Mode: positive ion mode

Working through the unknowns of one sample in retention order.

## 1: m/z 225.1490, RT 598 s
81.070: 10% = C6H9+, 95.086: 10% = C7H11+, 107.086: 8% = C8H11+, 109.101: 10% = C8H13+, 119.086: 10% = C9H11+, 184.169: 21%, 189.164: 8%, 207.138: 9% = C13H19O2+, 207.174: 11%, 225.149: 100% = C13H21O3+ precursor
Interpretation: Ion formula C13H21O3+; adduct and structure open. (p = 0.99).
Ranked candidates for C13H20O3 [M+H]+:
Cadopherone A, CCC(C)C1=C2C(=O)OC(C)C(C)C2CO1: 0.04
CC12C=CC3(OO1)C(C)(C)CCCC3(C)O2: 0.04
Methyl jasmonate, CCC=CCC1C(=O)CCC1CC(=O)OC: 0.04
other: 0.88

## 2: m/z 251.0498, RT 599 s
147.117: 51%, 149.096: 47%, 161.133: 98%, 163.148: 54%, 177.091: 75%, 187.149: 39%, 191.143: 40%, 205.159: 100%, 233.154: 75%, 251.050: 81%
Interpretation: Tentative composition C10H16ClO3S+. Much of the strong signal is not assigned to this ion.

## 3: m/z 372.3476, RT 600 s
283.263: 100% = C18H35O2+, 311.313: 11%, 372.348: 27% = C22H46NO3+ precursor
Interpretation: Tentatively 2-hexadecanoyloxyethyl-(2-hydroxyethyl)-dimethylazanium, CCCCCCCCCCCCCCCC(=O)OCC[N+](C)(C)CCO or a related isomer (C22H46NO3, [M]+). (p = 0.68).
Ranked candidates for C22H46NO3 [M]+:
2-hexadecanoyloxyethyl-(2-hydroxyethyl)-dimethylazanium, CCCCCCCCCCCCCCCC(=O)OCC[N+](C)(C)CCO: 0.68
other: 0.32

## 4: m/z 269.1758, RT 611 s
81.070: 16% = C6H9+, 109.101: 16% = C8H13+, 121.101: 18% = C9H13+, 125.096: 32% = C8H13O+, 131.086: 27% = C10H11+, 153.091: 67% = C9H13O2+, 195.102: 29% = C11H15O3+, 208.088: 26%, 223.112: 100%, 269.175: 28% = C15H25O4+ precursor
Interpretation: Tentative composition C15H25O4+. (p = 0.60)

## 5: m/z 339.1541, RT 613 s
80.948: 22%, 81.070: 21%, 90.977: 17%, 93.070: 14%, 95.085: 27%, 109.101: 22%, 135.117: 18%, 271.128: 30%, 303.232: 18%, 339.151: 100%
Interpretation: Fragments with one fitting formula: 135.117 C10H15+, 109.101 C8H13+, 95.085 C7H11+, 93.070 C7H9+, 81.070 C6H9+. No confident formula. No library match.

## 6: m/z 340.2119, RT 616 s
95.085: 53% = C7H11+, 113.096: 63% = C7H13O+, 141.091: 21% = C8H13O2+, 149.023: 100% = C8H5O3+, 159.102: 22% = C8H15O3+, 165.127: 42% = C11H17O+, 243.032: 37%, 277.144: 22% = C16H21O4+, 287.200: 31%, 305.210: 50%
Interpretation: Likely formula C18H26O5 ([M+NH4]+, ion C18H30NO5+). Likely class: Benzene and substituted derivatives. (p = 0.89)

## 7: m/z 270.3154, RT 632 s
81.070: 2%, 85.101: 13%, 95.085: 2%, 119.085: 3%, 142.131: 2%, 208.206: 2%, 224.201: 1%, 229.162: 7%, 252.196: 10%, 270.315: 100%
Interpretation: Ion formula C18H40N+; adduct and structure open.

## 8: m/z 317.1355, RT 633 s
81.070: 4% = C6H9+, 83.086: 4% = C6H11+, 95.085: 4% = C7H11+, 97.101: 7% = C7H13+, 109.101: 4% = C8H13+, 111.117: 3% = C8H15+, 245.078: 12% = C12H14NaO4+, 271.205: 3%, 299.200: 5%, 317.136: 100% = C16H22NaO5+ precursor
Interpretation: Tentative composition C16H22NaO5+. (p = 0.80)

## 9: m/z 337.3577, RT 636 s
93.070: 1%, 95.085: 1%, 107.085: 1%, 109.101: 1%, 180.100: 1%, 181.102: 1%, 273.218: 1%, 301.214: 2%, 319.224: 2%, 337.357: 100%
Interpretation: Likely formula C22H44N2 ([M+H]+, ion C22H45N2+).

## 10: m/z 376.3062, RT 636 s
89.060: 21%, 95.085: 28% = C7H11+, 107.086: 25% = C8H11+, 109.101: 20% = C8H13+, 121.101: 26% = C9H13+, 135.117: 100% = C10H15+, 149.060: 34% = C9H9O2+, 151.096: 29% = C6H15O4+, 163.075: 16% = C10H11O2+, 191.179: 41% = C14H23+
Interpretation: Likely formula C20H38O5 ([M+NH4]+, ion C20H42NO5+). (p = 0.87)

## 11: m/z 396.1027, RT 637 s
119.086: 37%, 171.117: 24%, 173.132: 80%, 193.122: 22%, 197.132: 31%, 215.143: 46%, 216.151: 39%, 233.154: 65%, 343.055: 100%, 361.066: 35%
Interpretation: Neutral losses: H2O + NH3 to 361.066. Fragments with one fitting formula: 173.132 C13H17+, 171.117 C13H15+, 119.086 C9H11+. Formula candidates: C17H22N3O4S2+ (100% of fragment height). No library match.

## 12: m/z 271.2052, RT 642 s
95.086: 38% = C7H11+, 109.101: 36% = C8H13+, 131.085: 26% = C10H11+, 145.101: 26% = C11H13+, 156.011: 56%, 171.117: 27% = C13H15+, 189.127: 30% = C13H17O+, 197.133: 38% = C15H17+, 253.196: 34% = C19H25+, 271.205: 100% = C19H27O+ precursor
Interpretation: Ion formula C19H27O+; adduct and structure open. This ion alone may not settle the call. (p = 0.94)

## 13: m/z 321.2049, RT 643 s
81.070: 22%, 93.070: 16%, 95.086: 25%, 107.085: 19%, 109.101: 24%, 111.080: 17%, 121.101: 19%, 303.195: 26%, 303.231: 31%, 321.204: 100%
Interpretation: Neutral losses: H2O to 303.195. Fragments with one fitting formula: 121.101 C9H13+, 109.101 C8H13+, 107.085 C8H11+, 95.086 C7H11+, 93.070 C7H9+, 81.070 C6H9+. No confident formula. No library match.

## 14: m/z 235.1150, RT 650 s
161.042: 10% = C10H9S+, 162.050: 5%, 175.058: 30% = C11H11S+, 176.065: 17% = C11H12S+•, 179.052: 4%, 189.073: 9% = C12H13S+, 203.089: 4% = C13H15S+, 217.086: 3%, 218.113: 100% = C14H18S+•, 235.115: 58% = C14H19OS+ precursor
Interpretation: Likely formula C14H18OS ([M+H]+, ion C14H19OS+). (p = 0.78)

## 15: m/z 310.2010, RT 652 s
117.091: 19% = C6H13O2+, 131.085: 94% = C10H11+, 141.070: 7% = C11H9+, 149.023: 61% = C8H5O3+, 203.107: 100%, 217.159: 36% = C15H21O+, 219.065: 6%, 257.190: 48%, 275.200: 13%, 293.211: 25%
Interpretation: Likely formula C17H24O4 ([M+NH4]+, ion C17H28NO4+). (p = 0.94)

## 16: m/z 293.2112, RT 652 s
95.085: 11% = C7H11+, 131.086: 57% = C10H11+, 149.023: 100%, 203.107: 33%, 217.159: 38% = C15H21O+, 247.121: 9%, 257.190: 37% = C18H25O+, 265.132: 11%, 275.200: 20% = C18H27O2+, 293.211: 15% = C18H29O3+ precursor
Interpretation: Ion formula C18H29O3+; adduct and structure open. (p = 1.00)

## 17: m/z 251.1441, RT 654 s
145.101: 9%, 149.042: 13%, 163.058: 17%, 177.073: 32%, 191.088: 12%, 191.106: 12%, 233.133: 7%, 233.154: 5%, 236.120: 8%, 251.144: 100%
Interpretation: Ion formula C13H24NaOS+; adduct and structure open. This ion alone may not settle the call.

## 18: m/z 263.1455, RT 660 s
83.086: 4% = C6H11+, 95.085: 2% = C7H11+, 149.042: 5% = C9H9S+, 161.042: 12% = C10H9S+, 163.058: 4% = C10H11S+, 175.058: 40% = C11H11S+, 189.073: 15% = C12H13S+, 203.089: 8% = C13H15S+, 245.190: 3%, 263.146: 100% = C16H23OS+ precursor
Interpretation: Likely formula C16H22OS ([M+H]+, ion C16H23OS+). (p = 0.80).
Ranked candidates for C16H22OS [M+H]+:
CC1(C)CCCC2(C)c3ccccc3S(=O)CC12 (in silico): 0.11
other: 0.89

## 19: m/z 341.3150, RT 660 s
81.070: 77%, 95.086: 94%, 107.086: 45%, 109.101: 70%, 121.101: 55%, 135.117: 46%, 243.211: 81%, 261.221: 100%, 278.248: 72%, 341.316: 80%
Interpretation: Fragments with one fitting formula: 135.117 C10H15+, 121.101 C9H13+, 109.101 C8H13+, 107.086 C8H11+, 95.086 C7H11+, 81.070 C6H9+. Formula candidates: C20H41N2O2+ (82% of fragment height). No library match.

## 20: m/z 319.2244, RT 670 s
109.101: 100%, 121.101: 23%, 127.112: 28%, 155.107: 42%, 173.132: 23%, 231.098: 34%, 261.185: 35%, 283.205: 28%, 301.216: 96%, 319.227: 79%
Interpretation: Fragments with one fitting formula: 121.101 C9H13+, 109.101 C8H13+. No confident formula. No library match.

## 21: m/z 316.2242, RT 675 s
81.070: 2% = C6H9+, 95.085: 2% = C7H11+, 105.033: 4% = C7H5O+, 121.101: 2% = C9H13+, 141.127: 3% = C9H17O+, 142.130: 2%, 149.060: 10% = C9H9O2+, 150.063: 11%, 280.235: 2%, 316.225: 100% = C18H31NNaO2+ precursor
Interpretation: Ion formula C18H31NNaO2+; adduct and structure open. This ion alone may not settle the call. (p = 0.92)

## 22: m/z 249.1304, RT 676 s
161.042: 16% = C10H9S+, 162.050: 5%, 175.058: 33% = C11H11S+, 176.065: 8%, 189.073: 31% = C12H13S+, 190.081: 4%, 203.089: 16% = C13H15S+, 217.105: 4% = C14H17S+, 232.128: 100% = C15H20S+•, 249.131: 77% = C15H21OS+ precursor
Interpretation: Tentative composition C15H21OS+. (p = 0.65)

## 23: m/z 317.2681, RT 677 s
81.070: 76% = C6H9+, 83.086: 70% = C6H11+, 95.086: 88% = C7H11+, 97.101: 73% = C7H13+, 109.101: 76% = C8H13+, 133.101: 57% = C10H13+, 215.143: 40%, 245.226: 64% = C18H29+, 271.205: 100%, 299.200: 63%
Interpretation: Likely formula C18H36O4 ([M+H]+, ion C18H37O4+). (p = 0.95)

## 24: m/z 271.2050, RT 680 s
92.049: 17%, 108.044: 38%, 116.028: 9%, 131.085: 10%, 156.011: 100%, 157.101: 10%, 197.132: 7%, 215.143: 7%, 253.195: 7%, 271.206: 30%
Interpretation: Fragments with one fitting formula: 157.101 C12H13+, 131.085 C10H11+. No confident formula. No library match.

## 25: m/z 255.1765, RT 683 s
81.070: 6% = C6H9+, 95.086: 10% = C7H11+, 107.086: 4% = C8H11+, 109.101: 11% = C8H13+, 121.101: 6% = C9H13+, 123.117: 7% = C9H15+, 135.117: 7% = C10H15+, 149.133: 7% = C11H17+, 205.195: 8% = C15H25+, 255.178: 100% = C15H27OS+ precursor
Interpretation: Tentative composition C15H27OS+. (p = 0.76)

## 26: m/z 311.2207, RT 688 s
81.070: 54% = C6H9+, 95.086: 63% = C7H11+, 98.984: 100%, 109.101: 60% = C8H13+, 121.101: 43% = C9H13+, 139.075: 82% = C8H11O2+, 153.091: 43% = C9H13O2+, 195.138: 57% = C12H19O2+, 199.096: 76% = C10H15O4+, 293.211: 51% = C18H29O3+
Interpretation: Tentative composition C18H31O4+. (p = 0.83)

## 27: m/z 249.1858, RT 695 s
119.085: 3% = C9H11+, 133.065: 3% = C9H9O+, 137.060: 6% = C8H9O2+, 147.117: 5% = C11H15+, 175.058: 5%, 176.066: 7%, 193.122: 37% = C12H17O2+, 203.179: 5% = C15H23+, 232.128: 22%, 249.185: 100% = C16H25O2+ precursor
Interpretation: Tentative composition C16H25O2+. (p = 0.83)

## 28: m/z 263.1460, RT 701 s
161.042: 9% = C10H9S+, 175.058: 20% = C11H11S+, 176.065: 4%, 189.073: 40% = C12H13S+, 190.081: 6%, 203.089: 32% = C13H15S+, 217.105: 29% = C14H17S+, 231.120: 3%, 246.144: 90% = C16H22S+•, 263.146: 100% = C16H23OS+ precursor
Interpretation: Likely formula C16H22OS ([M+H]+, ion C16H23OS+). (p = 0.74)

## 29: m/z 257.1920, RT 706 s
77.006: 3% = C2H5OS+, 81.070: 9% = C6H9+, 83.086: 5% = C6H11+, 95.086: 12% = C7H11+, 97.101: 6% = C7H13+, 109.101: 10% = C8H13+, 111.117: 5% = C8H15+, 123.117: 7% = C9H15+, 137.132: 4% = C10H17+, 257.193: 100% = C15H29OS+ precursor
Interpretation: Likely formula C15H28OS ([M+H]+, ion C15H29OS+). (p = 0.89)

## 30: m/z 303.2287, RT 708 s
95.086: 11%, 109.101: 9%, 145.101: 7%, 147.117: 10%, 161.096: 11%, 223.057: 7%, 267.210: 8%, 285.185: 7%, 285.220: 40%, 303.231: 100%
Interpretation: Fragments with one fitting formula: 109.101 C8H13+, 95.086 C7H11+. Formula candidates: C18H32NaO2+ (73% of fragment height). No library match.
